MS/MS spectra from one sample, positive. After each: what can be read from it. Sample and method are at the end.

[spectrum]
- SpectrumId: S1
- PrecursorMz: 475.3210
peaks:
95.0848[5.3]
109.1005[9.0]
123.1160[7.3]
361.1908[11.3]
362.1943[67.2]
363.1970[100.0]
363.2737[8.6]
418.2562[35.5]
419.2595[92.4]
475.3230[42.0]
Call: Mass differences fit C4H8 to 419.2595. Small ions: 123.1160 C9H15+, 109.1005 C8H13+, 95.0848 C7H11+. tR 36.2 min.

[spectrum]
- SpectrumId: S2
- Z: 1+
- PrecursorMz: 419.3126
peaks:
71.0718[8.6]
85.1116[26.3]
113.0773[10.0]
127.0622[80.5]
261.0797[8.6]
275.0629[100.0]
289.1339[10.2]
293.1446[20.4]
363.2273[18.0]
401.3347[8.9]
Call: Composition C26H43O4+; not identified further. This scan alone may not settle the call. Much of the strong signal is not assigned to this ion. tR 36.4 min.

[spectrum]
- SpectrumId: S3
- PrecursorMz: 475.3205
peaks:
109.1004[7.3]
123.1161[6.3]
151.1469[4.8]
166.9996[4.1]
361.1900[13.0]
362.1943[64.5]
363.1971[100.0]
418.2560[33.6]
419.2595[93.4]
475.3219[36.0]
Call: Mass differences fit C4H8 to 419.2595. Small ions: 123.1161 C9H15+, 109.1004 C8H13+. tR 37.2 min.

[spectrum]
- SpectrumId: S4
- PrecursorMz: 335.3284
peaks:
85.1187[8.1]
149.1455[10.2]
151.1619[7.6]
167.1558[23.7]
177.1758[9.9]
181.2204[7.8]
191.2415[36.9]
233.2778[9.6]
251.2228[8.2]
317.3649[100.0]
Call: Composition C23H43O+; not identified further. This scan alone may not settle the call. Much of the strong signal is not assigned to this ion. tR 35.1 min.

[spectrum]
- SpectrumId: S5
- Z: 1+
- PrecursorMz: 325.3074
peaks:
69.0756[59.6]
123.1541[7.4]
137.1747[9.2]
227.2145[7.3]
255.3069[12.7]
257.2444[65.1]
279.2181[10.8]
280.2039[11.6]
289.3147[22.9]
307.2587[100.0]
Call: Best ion formula, uncertain: C21H41O2+. This scan alone may not settle the call. Much of the strong signal is not assigned to this ion. tR 35.5 min.

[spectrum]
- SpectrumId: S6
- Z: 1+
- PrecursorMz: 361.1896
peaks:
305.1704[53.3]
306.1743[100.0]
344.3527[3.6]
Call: Best ion formula, uncertain: C21H30O3P+. This scan alone may not settle the call. tR 36.2 min.

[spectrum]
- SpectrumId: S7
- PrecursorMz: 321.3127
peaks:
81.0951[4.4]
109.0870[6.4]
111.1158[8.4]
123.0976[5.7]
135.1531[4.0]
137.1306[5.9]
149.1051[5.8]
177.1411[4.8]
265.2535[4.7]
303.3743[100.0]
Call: Composition C22H41O+; not identified further. This scan alone may not settle the call. Much of the strong signal is not assigned to this ion. tR 35.5 min.

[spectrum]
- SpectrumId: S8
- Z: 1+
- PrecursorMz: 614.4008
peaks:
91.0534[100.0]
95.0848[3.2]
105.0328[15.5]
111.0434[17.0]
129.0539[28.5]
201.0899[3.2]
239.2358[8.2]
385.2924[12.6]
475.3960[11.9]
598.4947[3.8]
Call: Likely formula C36H52O7 ([M+NH4]+, ion C36H56NO7+). tR 36.0 min.
Assigned peaks: 385.2924 = C22H41O5+; 239.2358 = C16H31O+; 129.0539 = C6H9O3+; 111.0434 = C6H7O2+; 105.0328 = C7H5O+; 91.0534 = C7H7+
Possible structures for C36H52O7 [M+NH4]+ (probability): CCCCCCCCCCCCCCCC(=O)OCC(O)C1OC(c2ccccc2)OC2COC(c3ccccc3)OC21 0.18; CC(C)CCCCCCCCCCCCC(=O)OCC(O)C1OC(c2ccccc2)OC2COC(c3ccccc3)OC21 0.10; not listed 0.72

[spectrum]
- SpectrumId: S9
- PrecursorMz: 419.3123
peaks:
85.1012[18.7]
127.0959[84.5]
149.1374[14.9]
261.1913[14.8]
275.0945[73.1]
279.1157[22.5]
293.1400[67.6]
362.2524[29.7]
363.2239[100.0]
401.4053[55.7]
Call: Best ion formula, uncertain: C26H43O4+. This scan alone may not settle the call. Much of the strong signal is not assigned to this ion. tR 35.3 min.

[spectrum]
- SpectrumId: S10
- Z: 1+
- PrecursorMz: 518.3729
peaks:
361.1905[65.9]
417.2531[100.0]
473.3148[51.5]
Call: Mass differences fit C2H7N to 473.3148. Formula candidates: C31H53NO3P+ 0.08. tR 37.2 min.

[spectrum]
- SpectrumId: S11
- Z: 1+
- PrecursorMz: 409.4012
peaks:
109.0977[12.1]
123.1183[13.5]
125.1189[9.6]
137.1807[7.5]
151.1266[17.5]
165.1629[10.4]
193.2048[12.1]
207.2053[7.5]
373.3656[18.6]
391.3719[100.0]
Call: Composition C27H53O2+; not identified further. This scan alone may not settle the call. Much of the strong signal is not assigned to this ion. tR 36.4 min.

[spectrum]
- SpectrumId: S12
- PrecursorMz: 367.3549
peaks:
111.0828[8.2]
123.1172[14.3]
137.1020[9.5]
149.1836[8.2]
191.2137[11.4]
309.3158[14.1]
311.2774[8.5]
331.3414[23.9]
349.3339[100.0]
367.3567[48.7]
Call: Composition C24H47O2+; not identified further. This scan alone may not settle the call. Much of the strong signal is not assigned to this ion. tR 35.6 min.

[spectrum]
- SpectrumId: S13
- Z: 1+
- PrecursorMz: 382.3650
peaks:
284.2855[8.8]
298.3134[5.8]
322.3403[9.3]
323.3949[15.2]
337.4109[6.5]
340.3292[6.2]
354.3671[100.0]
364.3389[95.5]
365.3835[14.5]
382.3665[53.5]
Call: Composition C24H48NO2+; not identified further. This scan alone may not settle the call. tR 35.1 min.

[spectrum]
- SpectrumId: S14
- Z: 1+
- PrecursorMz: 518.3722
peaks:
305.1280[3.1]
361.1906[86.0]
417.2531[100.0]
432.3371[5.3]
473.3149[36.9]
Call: Mass differences fit C2H7N to 473.3149. Formula candidates: C31H53NO3P+ 0.25. tR 36.1 min.

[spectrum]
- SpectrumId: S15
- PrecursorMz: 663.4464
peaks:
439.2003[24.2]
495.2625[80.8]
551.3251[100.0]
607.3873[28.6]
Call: Likely Tris(2,4-di-tert-butylphenyl)phosphate, CC(C)(C)c1ccc(OP(=O)(Oc2ccc(C(C)(C)C)cc2C(C)(C)C)Oc2ccc(C(C)(C)C)cc2C(C)(C)C)c(C(C)(C)C)c1 or a close isomer (C42H63O4P, [M+H]+). tR 36.2 min.
Assigned peaks: 607.3873 = C38H56O4P+ (loss of C4H8); 551.3251 = C34H48O4P+; 495.2625 = C30H40O4P+; 439.2003 = C26H32O4P+
Possible structures for C42H63O4P [M+H]+ (probability): Tris(2,4-di-tert-butylphenyl)phosphate, CC(C)(C)c1ccc(OP(=O)(Oc2ccc(C(C)(C)C)cc2C(C)(C)C)Oc2ccc(C(C)(C)C)cc2C(C)(C)C)c(C(C)(C)C)c1 0.40; tris(3,5-ditert-butylphenyl) phosphate, CC(C)(C)c1cc(OP(=O)(Oc2cc(C(C)(C)C)cc(C(C)(C)C)c2)Oc2cc(C(C)(C)C)cc(C(C)(C)C)c2)cc(C(C)(C)C)c1 0.04; not listed 0.56

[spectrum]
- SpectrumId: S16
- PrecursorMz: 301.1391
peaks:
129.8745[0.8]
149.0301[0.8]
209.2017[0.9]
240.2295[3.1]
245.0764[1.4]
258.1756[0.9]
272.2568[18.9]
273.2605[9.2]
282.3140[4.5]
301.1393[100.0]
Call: Best ion formula, uncertain: C16H22NaO4+. tR 37.1 min.

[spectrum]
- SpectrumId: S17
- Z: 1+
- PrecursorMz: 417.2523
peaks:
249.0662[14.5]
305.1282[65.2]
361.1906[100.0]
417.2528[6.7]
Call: Likely formula C25H37O3P ([M+H]+, ion C25H38O3P+). tR 35.9 min.
Assigned peaks: 417.2528 = C25H38O3P+ (precursor); 361.1906 = C21H30O3P+ (loss of C4H8); 305.1282 = C17H22O3P+; 249.0662 = C13H14O3P+
Possible structures for C25H37O3P [M+H]+ (probability): CC(C)(C)c1ccc(OP(C)(=O)Oc2ccc(C(C)(C)C)cc2C(C)(C)C)cc1 (in silico) 0.08; Cc1ccc(OP(O)Oc2ccc(C(C)(C)C)cc2C(C)(C)C)c(C(C)(C)C)c1 0.05; Cc1cc(C(C)(C)C)ccc1OP(O)Oc1ccc(C(C)(C)C)cc1C(C)(C)C 0.04; not listed 0.83

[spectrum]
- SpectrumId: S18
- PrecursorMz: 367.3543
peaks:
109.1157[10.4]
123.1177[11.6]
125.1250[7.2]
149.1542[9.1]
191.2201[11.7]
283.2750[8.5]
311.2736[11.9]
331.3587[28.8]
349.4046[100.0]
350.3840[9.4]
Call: Best ion formula, uncertain: C24H47O2+. Much of the strong signal is not assigned to this ion. tR 37.0 min.

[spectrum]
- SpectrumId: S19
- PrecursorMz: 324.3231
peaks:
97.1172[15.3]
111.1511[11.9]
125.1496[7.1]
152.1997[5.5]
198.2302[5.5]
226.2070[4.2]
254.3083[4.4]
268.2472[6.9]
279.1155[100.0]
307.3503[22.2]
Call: Best ion formula, uncertain: C21H42NO+. This scan alone may not settle the call. tR 37.3 min.

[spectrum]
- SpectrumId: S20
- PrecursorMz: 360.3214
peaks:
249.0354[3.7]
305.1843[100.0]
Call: Composition C22H43NNaO+; not identified further. This ion alone may not settle the call. Much of the strong signal is not assigned to this ion. tR 36.8 min.

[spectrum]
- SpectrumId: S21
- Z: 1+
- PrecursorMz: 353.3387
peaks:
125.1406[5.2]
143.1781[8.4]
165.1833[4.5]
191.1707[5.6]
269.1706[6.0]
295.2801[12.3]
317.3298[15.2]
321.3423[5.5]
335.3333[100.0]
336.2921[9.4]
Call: Best ion formula, uncertain: C23H45O2+. tR 37.2 min.

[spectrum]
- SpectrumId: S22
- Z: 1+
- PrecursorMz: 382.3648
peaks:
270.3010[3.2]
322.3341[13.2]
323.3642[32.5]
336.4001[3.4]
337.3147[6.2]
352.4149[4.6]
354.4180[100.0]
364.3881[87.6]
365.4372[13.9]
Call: Best ion formula, uncertain: C24H48NO2+. This scan alone may not settle the call. Much of the strong signal is not assigned to this ion. tR 36.7 min.

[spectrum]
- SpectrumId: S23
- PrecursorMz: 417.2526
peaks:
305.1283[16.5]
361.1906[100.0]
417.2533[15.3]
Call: Likely formula C25H37O3P ([M+H]+, ion C25H38O3P+). This scan alone may not settle the call. tR 37.0 min.
Assigned peaks: 417.2533 = C25H38O3P+ (precursor); 361.1906 = C21H30O3P+ (loss of C4H8); 305.1283 = C17H22O3P+
Possible structures for C25H37O3P [M+H]+ (probability): CC(C)(C)c1ccc(OP(C)(=O)Oc2ccc(C(C)(C)C)cc2C(C)(C)C)cc1 (in silico) 0.06; Cc1ccc(OP(O)Oc2ccc(C(C)(C)C)cc2C(C)(C)C)c(C(C)(C)C)c1 0.04; Cc1cc(C(C)(C)C)ccc1OP(O)Oc1ccc(C(C)(C)C)cc1C(C)(C)C 0.03; not listed 0.87

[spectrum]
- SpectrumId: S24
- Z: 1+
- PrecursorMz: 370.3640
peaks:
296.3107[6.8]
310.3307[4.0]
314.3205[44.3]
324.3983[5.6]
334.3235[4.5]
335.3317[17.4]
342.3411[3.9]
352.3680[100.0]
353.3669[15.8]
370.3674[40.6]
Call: Best ion formula, uncertain: C23H48NO2+. This scan alone may not settle the call. tR 36.4 min.

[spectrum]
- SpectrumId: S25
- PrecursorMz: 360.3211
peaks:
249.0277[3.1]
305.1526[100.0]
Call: Composition C22H43NNaO+; not identified further. This ion alone may not settle the call. Much of the strong signal is not assigned to this ion. tR 35.7 min.

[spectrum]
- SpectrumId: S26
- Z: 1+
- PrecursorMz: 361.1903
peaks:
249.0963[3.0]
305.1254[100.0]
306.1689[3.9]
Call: Best ion formula, uncertain: C21H30O3P+. This scan alone may not settle the call. Much of the strong signal is not assigned to this ion. tR 36.7 min.

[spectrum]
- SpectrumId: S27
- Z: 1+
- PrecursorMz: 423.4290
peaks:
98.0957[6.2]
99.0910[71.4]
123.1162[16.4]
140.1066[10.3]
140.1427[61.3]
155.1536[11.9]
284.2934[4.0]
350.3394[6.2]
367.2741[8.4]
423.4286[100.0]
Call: Tentatively N-(2,2,6,6-tetramethylpiperidin-4-yl)octadecanamide, CCCCCCCCCCCCCCCCCC(=O)NC1CC(C)(C)NC(C)(C)C1 or a related isomer (C27H54N2O, [M+H]+). tR 36.4 min.
Assigned peaks: 423.4286 = C27H55N2O+ (precursor); 350.3394 = C23H44NO+ (loss of C4H11N); 284.2934 = C18H38NO+; 155.1536 = C9H19N2+; 140.1427 = C9H18N+; 140.1066 = C8H14NO+; 123.1162 = C9H15+; 99.0910 = C5H11N2+; 98.0957 = C6H12N+
Possible structures for C27H54N2O [M+H]+ (probability): N-(2,2,6,6-tetramethylpiperidin-4-yl)octadecanamide, CCCCCCCCCCCCCCCCCC(=O)NC1CC(C)(C)NC(C)(C)C1 0.65; not listed 0.35

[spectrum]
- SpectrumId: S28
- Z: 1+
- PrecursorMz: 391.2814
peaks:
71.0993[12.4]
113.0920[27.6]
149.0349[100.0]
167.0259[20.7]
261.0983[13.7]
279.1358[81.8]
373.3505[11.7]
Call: Best ion formula, uncertain: C24H39O4+. This scan alone may not settle the call. Much of the strong signal is not assigned to this ion. tR 35.4 min.

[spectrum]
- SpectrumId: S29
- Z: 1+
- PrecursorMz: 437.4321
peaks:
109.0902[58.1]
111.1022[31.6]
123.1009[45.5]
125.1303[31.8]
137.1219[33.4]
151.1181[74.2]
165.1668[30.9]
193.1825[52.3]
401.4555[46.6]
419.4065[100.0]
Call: Composition C29H57O2+; not identified further. This scan alone may not settle the call. Much of the strong signal is not assigned to this ion. tR 36.5 min.

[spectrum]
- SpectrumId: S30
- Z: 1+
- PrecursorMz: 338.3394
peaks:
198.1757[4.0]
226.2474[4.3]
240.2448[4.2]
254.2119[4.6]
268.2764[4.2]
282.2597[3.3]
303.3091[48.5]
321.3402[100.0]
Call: Composition C22H44NO+; not identified further. This scan alone may not settle the call. tR 36.5 min.

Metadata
Source: Homo sapiens
Instrument: LTQ Orbitrap Velos
Study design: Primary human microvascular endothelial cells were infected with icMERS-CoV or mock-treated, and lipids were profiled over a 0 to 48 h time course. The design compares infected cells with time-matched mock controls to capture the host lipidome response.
Time: 24 h
Method: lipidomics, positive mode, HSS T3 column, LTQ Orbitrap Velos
Extract: MPLEx chloroform phase (lipids)
Material: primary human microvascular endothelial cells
Treatment: mock infection
Title: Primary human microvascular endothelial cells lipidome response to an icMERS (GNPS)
Keywords: omics, lipidomics, MERS-CoV
